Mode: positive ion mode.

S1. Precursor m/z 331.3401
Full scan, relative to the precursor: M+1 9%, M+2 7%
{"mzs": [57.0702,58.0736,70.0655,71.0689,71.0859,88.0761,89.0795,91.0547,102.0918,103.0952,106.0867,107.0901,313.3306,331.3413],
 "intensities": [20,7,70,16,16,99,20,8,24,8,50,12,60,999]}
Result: Composition C20H44NO2+; not identified further. What was isolated is the M+1 isotope of that ion. It comes off at 1.4 min. Collision energy 35.

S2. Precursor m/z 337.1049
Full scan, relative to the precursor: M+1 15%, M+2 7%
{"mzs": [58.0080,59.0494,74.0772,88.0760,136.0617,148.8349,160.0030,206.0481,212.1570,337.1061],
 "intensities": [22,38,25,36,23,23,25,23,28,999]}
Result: Composition C15H22KO6+; not identified further. This ion alone may not settle the call. It comes off at 1.4 min. Collision energy 35.

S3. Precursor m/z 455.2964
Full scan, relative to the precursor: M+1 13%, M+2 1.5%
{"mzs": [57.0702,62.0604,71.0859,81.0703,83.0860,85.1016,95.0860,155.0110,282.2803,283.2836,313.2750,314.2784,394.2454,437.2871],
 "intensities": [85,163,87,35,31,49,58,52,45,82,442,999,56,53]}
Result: Composition C21H45NO7P+; not identified further. What was isolated is the M+1 isotope of that ion. It comes off at 1.4 min. Collision energy 35.

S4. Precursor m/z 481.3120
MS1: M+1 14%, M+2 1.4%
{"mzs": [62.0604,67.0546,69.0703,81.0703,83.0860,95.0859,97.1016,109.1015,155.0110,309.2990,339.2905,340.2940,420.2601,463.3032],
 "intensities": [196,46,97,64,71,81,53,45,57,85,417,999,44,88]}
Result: Composition C23H47NO7P+; not identified further. What was isolated is the M+1 isotope of that ion. It comes off at 1.4 min. Collision energy 35.

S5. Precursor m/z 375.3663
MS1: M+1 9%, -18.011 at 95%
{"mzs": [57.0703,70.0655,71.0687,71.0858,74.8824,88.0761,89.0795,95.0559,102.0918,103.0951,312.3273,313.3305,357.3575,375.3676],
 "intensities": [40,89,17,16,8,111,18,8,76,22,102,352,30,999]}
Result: Tentative composition C22H48NO3+. What was isolated is the M+1 isotope of that ion. It comes off at 1.4 min. Collision energy 35.

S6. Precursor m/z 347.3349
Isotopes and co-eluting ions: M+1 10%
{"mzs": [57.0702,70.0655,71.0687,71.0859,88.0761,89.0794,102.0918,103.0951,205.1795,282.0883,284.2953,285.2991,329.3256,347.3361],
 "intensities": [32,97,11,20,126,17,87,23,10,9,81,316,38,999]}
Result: Composition C20H44NO3+; not identified further. Likely class: Organonitrogen compounds. What was isolated is the M+1 isotope of that ion. It comes off at 1.4 min. Collision energy 35.

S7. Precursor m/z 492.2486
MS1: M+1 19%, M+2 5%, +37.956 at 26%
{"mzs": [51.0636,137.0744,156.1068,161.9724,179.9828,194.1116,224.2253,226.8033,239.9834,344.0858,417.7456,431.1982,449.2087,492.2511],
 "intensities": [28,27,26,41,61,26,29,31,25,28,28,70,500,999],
 "label": ["","","","C2H6KNO3P+","C2H8KNO4P+","","","","C7H8KNO4P+","","","C19H37KO6P+","C19H39KO7P+","C21H44KNO7P+ precursor"]}
Result: Probably LPE 16:0, C21H44NO7P, as [M+K]+. This ion alone may not settle the call. It comes off at 1.4 min. Collision energy 35.

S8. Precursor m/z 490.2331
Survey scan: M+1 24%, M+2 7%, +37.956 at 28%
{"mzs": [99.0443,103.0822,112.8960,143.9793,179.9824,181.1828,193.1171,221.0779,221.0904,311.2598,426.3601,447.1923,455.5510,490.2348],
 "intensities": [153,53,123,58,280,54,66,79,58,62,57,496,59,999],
 "label": ["C5H7O2+","","","","C2H8KNO4P+","","","","","C19H35O3+","","C19H37KO7P+","","C21H42KNO7P+ precursor"]}
Result: Tentatively the lipid LPE 16:1 (C21H42NO7P, [M+K]+). This ion alone may not settle the call. It comes off at 1.5 min. Collision energy 35.

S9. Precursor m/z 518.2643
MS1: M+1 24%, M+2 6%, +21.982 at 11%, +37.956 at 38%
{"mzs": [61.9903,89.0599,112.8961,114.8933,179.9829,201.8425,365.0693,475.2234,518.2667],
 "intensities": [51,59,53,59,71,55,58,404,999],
 "label": ["","C4H9O2+","","","C2H8KNO4P+","","","C21H41KO7P+","C23H46KNO7P+ precursor"]}
Result: Probably LPE 18:1, C23H46NO7P, as [M+K]+. This ion alone may not settle the call. It comes off at 1.5 min. Collision energy 35.

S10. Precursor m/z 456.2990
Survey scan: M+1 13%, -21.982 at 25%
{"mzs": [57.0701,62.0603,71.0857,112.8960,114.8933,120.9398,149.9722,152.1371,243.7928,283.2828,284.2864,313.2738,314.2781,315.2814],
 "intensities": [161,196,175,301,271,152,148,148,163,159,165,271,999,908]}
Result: Tentative composition C21H45NO7P+. What was isolated is the M+2 isotope of that ion. It comes off at 1.5 min. Collision energy 35.

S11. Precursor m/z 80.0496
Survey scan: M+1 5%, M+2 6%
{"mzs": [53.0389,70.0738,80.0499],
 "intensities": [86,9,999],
 "label": ["C4H5+","","C5H6N+ precursor"]}
Result: Composition C5H6N+; not identified further. A better scan would help confirm this. It comes off at 1.5 min. Collision energy 35.

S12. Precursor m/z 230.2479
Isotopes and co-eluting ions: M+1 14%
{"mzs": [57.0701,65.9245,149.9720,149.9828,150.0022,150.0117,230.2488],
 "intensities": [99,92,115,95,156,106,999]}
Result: Tentative composition C14H32NO+. It comes off at 1.5 min. Collision energy 35.

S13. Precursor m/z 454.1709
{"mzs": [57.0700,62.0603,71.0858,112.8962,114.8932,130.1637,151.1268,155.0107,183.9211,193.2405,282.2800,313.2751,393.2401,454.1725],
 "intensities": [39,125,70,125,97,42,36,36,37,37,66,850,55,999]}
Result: No confident formula. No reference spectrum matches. The spectrum may be mixed. It comes off at 1.5 min. Collision energy 35.

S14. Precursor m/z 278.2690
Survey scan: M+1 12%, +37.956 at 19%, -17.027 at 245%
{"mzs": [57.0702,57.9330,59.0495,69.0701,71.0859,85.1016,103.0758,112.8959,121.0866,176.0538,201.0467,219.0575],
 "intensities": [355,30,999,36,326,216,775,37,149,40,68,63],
 "label": ["C4H9+","","C3H7O+","","C5H11+","C6H13+","C5H11O2+","","C5H13O3+","","",""]}
Result: [M+NH4]+ of C15H32O3; a weak lead is 1-[2-(2-methoxyethoxy)ethoxy]decane, CCCCCCCCCCOCCOCCOC or something close to it. Likely class: Organooxygen compounds. It comes off at 1.5 min. Collision energy 35.
Chance of each structure for C15H32O3 [M+NH4]+: 0.52 1-[2-(2-methoxyethoxy)ethoxy]decane, CCCCCCCCCCOCCOCCOC; 0.04 2-(1-decoxypropan-2-yloxy)ethanol, CCCCCCCCCCOCC(C)OCCO; 0.44 something else

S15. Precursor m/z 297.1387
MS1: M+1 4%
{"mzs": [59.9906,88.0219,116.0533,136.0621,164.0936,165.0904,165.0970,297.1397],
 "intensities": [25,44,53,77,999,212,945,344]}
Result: Likely formula C12H17N5O4 ([M+H]+, ion C12H18N5O4+). What was isolated is the M+1 isotope of that ion. It comes off at 1.5 min. Collision energy 35.

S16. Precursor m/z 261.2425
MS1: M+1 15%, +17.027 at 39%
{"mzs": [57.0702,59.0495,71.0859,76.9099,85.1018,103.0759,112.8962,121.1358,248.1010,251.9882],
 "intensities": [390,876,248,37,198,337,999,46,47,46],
 "label": ["C4H9+","C3H7O+","C5H11+","","C6H13+","C5H11O2+","","","",""]}
Result: Likely formula C15H32O3 ([M+H]+, ion C15H33O3+). Likely class: Organooxygen compounds. It comes off at 1.6 min. Collision energy 35.
Chance of each structure for C15H32O3 [M+H]+: 0.45 1-[2-(2-methoxyethoxy)ethoxy]decane, CCCCCCCCCCOCCOCCOC; 0.55 something else

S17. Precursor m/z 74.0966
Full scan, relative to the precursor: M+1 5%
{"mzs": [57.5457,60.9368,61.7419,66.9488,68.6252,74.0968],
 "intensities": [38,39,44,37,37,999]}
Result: Composition C4H12N+; not identified further. A better scan would help confirm this. It comes off at 1.6 min. Collision energy 35.

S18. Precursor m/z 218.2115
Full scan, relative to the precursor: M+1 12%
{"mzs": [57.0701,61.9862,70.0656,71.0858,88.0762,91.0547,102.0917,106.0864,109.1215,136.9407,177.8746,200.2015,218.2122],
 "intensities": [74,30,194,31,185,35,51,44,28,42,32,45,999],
 "label": ["C4H9+","","C4H8N+","C5H11+","C4H10NO+","","C5H12NO+","C4H12NO2+","","","","C12H26NO+","C12H28NO2+ precursor"]}
Result: Tentatively 2-[2-hydroxyethyl(octyl)amino]ethanol, CCCCCCCCN(CCO)CCO (C12H27NO2, [M+H]+). Likely class: Organonitrogen compounds. It comes off at 1.6 min. Collision energy 35.
Chance of each structure: 0.58 2-[2-hydroxyethyl(octyl)amino]ethanol, CCCCCCCCN(CCO)CCO as [M+H]+; 0.07 Dodecanoic acid, CCCCCCCCCCCC(=O)O as [M+NH4]+; 0.35 something else

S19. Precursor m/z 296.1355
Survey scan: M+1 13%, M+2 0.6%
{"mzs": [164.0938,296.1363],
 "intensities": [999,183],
 "label": ["C7H10N5+","C12H18N5O4+ precursor"]}
Result: Likely formula C12H17N5O4 ([M+H]+, ion C12H18N5O4+). A better scan would help confirm this. It comes off at 1.6 min. Collision energy 35.
Chance of each structure for C12H17N5O4 [M+H]+: 0.35 N6,N6-Dimethyladenosine, CN(C)c1ncnc2c1ncn2C1OC(CO)C(O)C1O; 0.04 n6-ethyladenosine, CCNc1ncnc2c1ncn2C1OC(CO)C(O)C1O; 0.61 something else

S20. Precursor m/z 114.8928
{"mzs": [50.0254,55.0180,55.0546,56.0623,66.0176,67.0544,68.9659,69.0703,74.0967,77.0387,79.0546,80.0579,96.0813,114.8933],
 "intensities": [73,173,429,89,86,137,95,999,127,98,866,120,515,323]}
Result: No confident formula. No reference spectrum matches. It comes off at 1.6 min. Collision energy 35.

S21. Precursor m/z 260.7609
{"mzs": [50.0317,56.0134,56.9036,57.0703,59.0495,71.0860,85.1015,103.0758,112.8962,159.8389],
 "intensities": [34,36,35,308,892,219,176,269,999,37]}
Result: No confident formula. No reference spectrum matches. The spectrum may be mixed. It comes off at 1.6 min. Collision energy 35.

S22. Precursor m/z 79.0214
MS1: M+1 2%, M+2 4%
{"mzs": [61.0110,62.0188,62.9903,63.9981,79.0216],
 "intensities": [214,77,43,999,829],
 "label": ["C2H5S+","","CH3OS+","","C2H7OS+ precursor"]}
Result: [M+H]+ of C2H6OS; probably Dimethyl sulfoxide, C[S+](C)[O-] or a near isomer. It comes off at 1.7 min. Collision energy 35.
Chance of each structure for C2H6OS [M+H]+: 0.45 Dimethyl sulfoxide, C[S+](C)[O-]; 0.55 something else

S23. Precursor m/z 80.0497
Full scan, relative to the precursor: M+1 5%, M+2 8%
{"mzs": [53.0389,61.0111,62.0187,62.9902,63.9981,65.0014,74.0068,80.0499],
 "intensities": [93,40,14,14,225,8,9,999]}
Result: Tentative composition C5H6N+. It comes off at 1.7 min. Collision energy 35.

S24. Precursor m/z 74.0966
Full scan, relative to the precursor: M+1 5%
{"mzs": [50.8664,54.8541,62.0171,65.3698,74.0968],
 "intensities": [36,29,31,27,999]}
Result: Composition C4H12N+; not identified further. A better scan would help confirm this. It comes off at 1.7 min. Collision energy 35.

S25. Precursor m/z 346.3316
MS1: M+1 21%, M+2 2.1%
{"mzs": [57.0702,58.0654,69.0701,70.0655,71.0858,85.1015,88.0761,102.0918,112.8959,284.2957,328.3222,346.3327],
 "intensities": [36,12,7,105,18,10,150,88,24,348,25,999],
 "label": ["C4H9+","","","C4H8N+","C5H11+","","C4H10NO+","C5H12NO+","","C18H38NO+","C20H42NO2+","C20H44NO3+ precursor"]}
Result: [M+H]+ of C20H43NO3; a weak lead is 2-[2-(2-hydroxyethoxy)ethyl-tetradecylamino]ethanol, CCCCCCCCCCCCCCN(CCO)CCOCCO or something close to it. It comes off at 1.7 min. Collision energy 35.
Chance of each structure for C20H43NO3 [M+H]+: 0.53 2-[2-(2-hydroxyethoxy)ethyl-tetradecylamino]ethanol, CCCCCCCCCCCCCCN(CCO)CCOCCO; 0.47 something else

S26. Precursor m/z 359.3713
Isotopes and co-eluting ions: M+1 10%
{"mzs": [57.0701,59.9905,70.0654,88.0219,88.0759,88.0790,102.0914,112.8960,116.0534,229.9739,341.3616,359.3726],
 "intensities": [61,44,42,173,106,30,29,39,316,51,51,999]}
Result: Tentative composition C22H48NO2+. What was isolated is the M+1 isotope of that ion. It comes off at 1.7 min. Collision energy 35.

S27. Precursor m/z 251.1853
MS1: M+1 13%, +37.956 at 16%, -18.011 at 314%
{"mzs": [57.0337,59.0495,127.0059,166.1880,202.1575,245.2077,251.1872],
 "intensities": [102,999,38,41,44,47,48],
 "label": ["C3H5O+","C3H7O+","","","","","C12H27O5+ precursor"]}
Result: Tentatively Tetrapropylene glycol, CC(O)COC(C)COC(C)COC(C)CO (C12H26O5, [M+H]+). It comes off at 1.7 min. Collision energy 35.
Chance of each structure for C12H26O5 [M+H]+: 0.65 Tetrapropylene glycol, CC(O)COC(C)COC(C)COC(C)CO; 0.04 CC(O)COC(C)COCC(C)OCC(C)O; 0.31 something else

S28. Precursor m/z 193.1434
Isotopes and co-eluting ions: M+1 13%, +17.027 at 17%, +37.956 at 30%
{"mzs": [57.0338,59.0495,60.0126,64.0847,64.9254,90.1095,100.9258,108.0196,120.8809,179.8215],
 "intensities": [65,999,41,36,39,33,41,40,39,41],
 "label": ["C3H5O+","C3H7O+","","","","","","","",""]}
Result: Tentative composition C9H21O4+. It comes off at 1.7 min. Collision energy 35.
Chance of each structure for C9H20O4 [M+H]+: 0.22 2-[2-(2-hydroxypropoxy)propoxy]propan-1-ol, CC(O)COC(C)COC(C)CO; 0.03 CC(CO)OCCCOCCCO (in silico); 0.75 something else

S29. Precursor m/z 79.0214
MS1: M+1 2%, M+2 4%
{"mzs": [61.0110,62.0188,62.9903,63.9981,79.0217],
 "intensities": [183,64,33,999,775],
 "label": ["C2H5S+","","","","C2H7OS+ precursor"]}
Result: [M+H]+ of C2H6OS; probably Dimethyl sulfoxide, C[S+](C)[O-] or a near isomer. It comes off at 1.7 min. Collision energy 35.
Chance of each structure for C2H6OS [M+H]+: 0.45 Dimethyl sulfoxide, C[S+](C)[O-]; 0.55 something else

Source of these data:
Sample origin: Vibrio cholerae
Mass spectrometer: Thermo Fusion Orbitrap
Sample metadata: method: hilic pos; material: bacterial cells; strain: N16961 background
Study: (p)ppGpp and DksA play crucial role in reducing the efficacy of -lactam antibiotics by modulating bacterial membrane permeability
